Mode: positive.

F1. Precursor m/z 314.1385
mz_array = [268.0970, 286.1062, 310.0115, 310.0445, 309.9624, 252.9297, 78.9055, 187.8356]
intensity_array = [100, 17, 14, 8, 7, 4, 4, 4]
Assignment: Neutral losses: C2H6O to 268.0970. Tentatively Coumarin 314, CCOC(=O)c1cc2cc3c4c(c2oc1=O)CCCN4CCC3 (C18H19NO4, [M+H]+). Eluted at 4.8 min.
Ranked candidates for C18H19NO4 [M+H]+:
Coumarin 314, CCOC(=O)c1cc2cc3c4c(c2oc1=O)CCCN4CCC3 (62%)
none of these (38%)

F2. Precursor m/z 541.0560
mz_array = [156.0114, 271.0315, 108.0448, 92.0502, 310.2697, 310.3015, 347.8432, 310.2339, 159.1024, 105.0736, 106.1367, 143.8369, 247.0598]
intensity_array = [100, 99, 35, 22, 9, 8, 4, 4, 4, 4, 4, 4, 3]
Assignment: The ion at 271.0315 would be the monomer if this is a proton-bound dimer. Fragments with one fitting formula: 108.0448 C6H6NO+, 92.0502 C6H6N+. No confident formula. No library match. Eluted at 5.1 min.

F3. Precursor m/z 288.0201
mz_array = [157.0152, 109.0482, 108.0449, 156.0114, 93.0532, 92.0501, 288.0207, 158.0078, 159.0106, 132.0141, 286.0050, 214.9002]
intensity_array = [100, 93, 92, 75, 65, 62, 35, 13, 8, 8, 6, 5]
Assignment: [M+H]+ of C10H10ClN3O3S, probably Cc1onc(NS(=O)(=O)c2ccc(N)cc2)c1Cl. Eluted at 5.5 min.
Ranked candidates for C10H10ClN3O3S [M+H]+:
Cc1onc(NS(=O)(=O)c2ccc(N)cc2)c1Cl (72%)
none of these (28%)

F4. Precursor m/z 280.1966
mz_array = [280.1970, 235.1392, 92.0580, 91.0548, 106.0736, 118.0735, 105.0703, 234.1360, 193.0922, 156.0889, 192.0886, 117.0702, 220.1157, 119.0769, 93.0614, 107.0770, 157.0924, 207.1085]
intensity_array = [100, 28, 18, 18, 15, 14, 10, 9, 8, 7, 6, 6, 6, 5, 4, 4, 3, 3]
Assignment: Neutral losses: C2H7N to 235.1392. No confident formula. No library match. Eluted at 6.0 min.

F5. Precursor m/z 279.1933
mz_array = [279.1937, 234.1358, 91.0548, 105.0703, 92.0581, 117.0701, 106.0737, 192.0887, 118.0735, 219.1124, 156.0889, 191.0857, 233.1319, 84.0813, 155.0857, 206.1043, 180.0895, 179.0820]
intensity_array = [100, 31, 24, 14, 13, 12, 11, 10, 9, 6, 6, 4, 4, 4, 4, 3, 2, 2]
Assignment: Neutral losses: C2H7N to 234.1358. Fragments with one fitting formula: 84.0813 C5H10N+. No confident formula. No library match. Eluted at 6.2 min.

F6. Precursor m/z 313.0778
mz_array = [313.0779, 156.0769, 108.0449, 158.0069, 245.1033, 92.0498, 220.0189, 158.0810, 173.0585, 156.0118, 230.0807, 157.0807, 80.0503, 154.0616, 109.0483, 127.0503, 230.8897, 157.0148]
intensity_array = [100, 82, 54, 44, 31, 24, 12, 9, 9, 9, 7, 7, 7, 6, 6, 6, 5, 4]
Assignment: [M+H]+ of C12H14N4O4S; a weak lead is Sulfadimethoxine, COc1cc(NS(=O)(=O)c2ccc(N)cc2)nc(OC)n1 or something close to it. The selected precursor is its M+2 isotope peak. Eluted at 6.3 min.

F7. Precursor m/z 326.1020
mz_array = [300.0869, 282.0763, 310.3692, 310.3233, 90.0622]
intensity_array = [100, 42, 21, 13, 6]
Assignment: Ranked ion formulas (unconfirmed): C18H16NO5+ 0.52. The first would be C18H15NO5 as [M+H]+. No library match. Eluted at 6.9 min.

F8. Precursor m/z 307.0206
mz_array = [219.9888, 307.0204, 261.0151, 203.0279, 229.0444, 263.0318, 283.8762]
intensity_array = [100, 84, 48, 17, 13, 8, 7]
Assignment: Neutral losses: CH2O2 to 261.0151. Tentatively O=C(O)C1CSC(c2csc(-c3ccccc3O)n2)=N1 (C13H10N2O3S2, [M+H]+). Likely class: Carboxylic acids and derivatives. Eluted at 7.2 min.
Ranked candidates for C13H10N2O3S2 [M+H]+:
O=C(O)C1CSC(c2csc(-c3ccccc3O)n2)=N1 (54%)
C=COc1ccc2nc(C3=NC(C(=O)O)CS3)sc2c1 (6%)
O=C(O)C1CSC(C=Cc2nc3ccc(O)cc3s2)=N1 (3%)
none of these (37%)

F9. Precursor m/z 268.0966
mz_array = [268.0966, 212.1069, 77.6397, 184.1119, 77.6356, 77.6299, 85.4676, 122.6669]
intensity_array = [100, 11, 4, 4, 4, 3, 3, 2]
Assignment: Ion formula C16H14NO3+; adduct and structure open. Eluted at 7.9 min.

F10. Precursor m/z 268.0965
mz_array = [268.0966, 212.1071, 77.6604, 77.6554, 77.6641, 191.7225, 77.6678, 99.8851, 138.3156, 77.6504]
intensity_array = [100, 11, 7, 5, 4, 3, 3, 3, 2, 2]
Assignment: Ion formula C16H14NO3+; adduct and structure open. This scan alone may not settle the call. Eluted at 8.6 min.

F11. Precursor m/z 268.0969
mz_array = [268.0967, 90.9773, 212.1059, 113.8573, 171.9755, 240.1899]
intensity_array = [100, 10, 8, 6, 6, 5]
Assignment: Ion formula probably C16H14NO3+. Eluted at 9.9 min.

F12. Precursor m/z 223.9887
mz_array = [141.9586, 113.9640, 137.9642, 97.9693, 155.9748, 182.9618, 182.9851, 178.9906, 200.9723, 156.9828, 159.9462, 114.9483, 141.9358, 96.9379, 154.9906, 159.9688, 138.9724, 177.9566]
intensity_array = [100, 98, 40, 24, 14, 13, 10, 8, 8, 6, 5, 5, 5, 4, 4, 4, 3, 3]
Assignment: Reads as inorganic or metal-containing ion. Eluted at 10.0 min.

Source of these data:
Instrument: Q Exactive
Sample metadata: run type: pooled QC
Study: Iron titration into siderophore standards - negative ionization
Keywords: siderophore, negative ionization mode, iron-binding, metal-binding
